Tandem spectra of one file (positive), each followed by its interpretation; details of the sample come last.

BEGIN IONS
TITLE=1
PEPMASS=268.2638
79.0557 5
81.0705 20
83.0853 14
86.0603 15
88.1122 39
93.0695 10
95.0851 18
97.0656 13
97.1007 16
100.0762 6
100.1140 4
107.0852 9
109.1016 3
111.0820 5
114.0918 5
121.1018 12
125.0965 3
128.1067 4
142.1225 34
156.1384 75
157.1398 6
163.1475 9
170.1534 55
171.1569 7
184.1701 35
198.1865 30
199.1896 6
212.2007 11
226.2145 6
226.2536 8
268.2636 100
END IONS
[M+H]+ of C17H33NO; probably amylamine-C12:1, C=CCCCCCCCCCC(=O)NCCCCC or a near isomer. Likely class: Fatty Acyls. Confidence 0.88. Retention 475 s.
Chance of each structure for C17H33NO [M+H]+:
0.48 amylamine-C12:1, C=CCCCCCCCCCC(=O)NCCCCC
0.03 C=CCCCCCCCC(=O)NCCCCCCC (in silico)
0.49 none of these
Annotated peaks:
81.0705: C6H9+
83.0853: C6H11+
86.0603: C4H8NO+
88.1122: C5H14N+
93.0695: C7H9+
95.0851: C7H11+
97.0656: C6H9O+
97.1007: C7H13+
100.0762: C5H10NO+
107.0852: C8H11+
109.1016: C8H13+
114.0918: C6H12NO+
121.1018: C9H13+
125.0965: C8H13O+
128.1067: C7H14NO+
142.1225: C8H16NO+
156.1384: C9H18NO+
170.1534: C10H20NO+
184.1701: C11H22NO+
212.2007: C13H26NO+
226.2536: C15H32N+
268.2636: C17H34NO+ precursor

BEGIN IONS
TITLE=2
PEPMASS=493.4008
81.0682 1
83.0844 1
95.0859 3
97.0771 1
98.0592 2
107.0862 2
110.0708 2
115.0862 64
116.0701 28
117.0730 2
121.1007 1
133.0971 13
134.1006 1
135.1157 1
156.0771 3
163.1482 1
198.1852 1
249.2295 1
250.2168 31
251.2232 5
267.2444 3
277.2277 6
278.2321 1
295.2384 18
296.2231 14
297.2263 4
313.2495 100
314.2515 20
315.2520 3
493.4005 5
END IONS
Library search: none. Formula candidates: C29H53N2O4+, score 0.71. Assuming C29H53N2O4+: peaks explained: 313.2495 C17H33N2O3+, 295.2384 C17H31N2O2+, 277.2277 C17H29N2O+, 250.2168 C16H28NO+, 133.0971 C5H13N2O2+, 116.0701 C5H10NO2+, 115.0862 C5H11N2O+. Retention 490 s.

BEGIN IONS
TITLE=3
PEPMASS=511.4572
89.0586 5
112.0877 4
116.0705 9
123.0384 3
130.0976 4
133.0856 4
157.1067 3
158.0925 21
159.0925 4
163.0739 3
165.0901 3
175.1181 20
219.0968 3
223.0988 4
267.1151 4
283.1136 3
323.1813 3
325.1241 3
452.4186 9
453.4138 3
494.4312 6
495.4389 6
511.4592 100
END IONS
Likely formula C29H58N4O3 ([M+H]+, ion C29H59N4O3+). Likely class: Carboxylic acids and derivatives. Confidence 0.73. Retention 493 s.
Annotated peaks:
116.0705: C5H10NO2+
130.0976: C5H12N3O+
158.0925: C6H12N3O2+
163.0739: C8H9N3O+•
165.0901: C10H13O2+
175.1181: C6H15N4O2+
452.4186: C27H54N3O2+
453.4138: C26H53N4O2+
494.4312: C29H56N3O3+
511.4592: C29H59N4O3+ precursor

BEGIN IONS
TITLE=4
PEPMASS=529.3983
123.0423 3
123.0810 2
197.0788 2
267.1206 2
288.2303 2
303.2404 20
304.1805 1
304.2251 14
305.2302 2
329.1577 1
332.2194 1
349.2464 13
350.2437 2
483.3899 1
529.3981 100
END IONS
Likely formula C30H54N2O4 ([M+Na]+, ion C30H54N2NaO4+). Likely class: Carboxylic acids and derivatives. Another ion of the same compound would help confirm this. Confidence 0.88. Retention 497 s.
Annotated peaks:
123.0810: C8H11O+
303.2404: C17H32N2NaO+
332.2194: C18H31NNaO3+
483.3899: C29H52N2NaO2+
529.3981: C30H54N2NaO4+ precursor

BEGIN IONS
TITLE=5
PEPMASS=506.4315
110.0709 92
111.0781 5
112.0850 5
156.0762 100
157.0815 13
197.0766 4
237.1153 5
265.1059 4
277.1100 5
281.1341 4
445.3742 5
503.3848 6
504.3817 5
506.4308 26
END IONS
[M+H]+ of C30H55N3O3; probably CCCCCCCCCCCCCCCCCCCCCCCC(=O)NC(Cc1ncc[nH]1)C(=O)O or a near isomer. Likely class: Carboxylic acids and derivatives. Confidence 0.84. Retention 514 s.
Chance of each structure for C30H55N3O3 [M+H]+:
0.19 CCCCCCCCCCCCCCCCCCCCCCCC(=O)NC(Cc1ncc[nH]1)C(=O)O
0.03 3-(1H-imidazol-5-yl)-2-(tetracosanoylamino)propanoic acid, CCCCCCCCCCCCCCCCCCCCCCCC(=O)NC(Cc1cnc[nH]1)C(=O)O (in silico)
0.78 none of these
Annotated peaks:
110.0709: C5H8N3+
156.0762: C6H10N3O2+
506.4308: C30H56N3O3+ precursor

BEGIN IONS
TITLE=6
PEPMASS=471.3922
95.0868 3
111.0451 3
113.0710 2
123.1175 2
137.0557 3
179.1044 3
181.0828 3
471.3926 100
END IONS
Ion formula probably C28H52N2NaO2+. Another ion of the same compound would help confirm this. Retention 518 s.

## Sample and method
Acquired on: maXis
Material: synthetic N-acyl amide mixture from C12:1 fatty acid
Run type: standard
Method: LC-MS/MS positive mode, maXis Q-ToF
Title: Synthetic mixtures of acyl amides
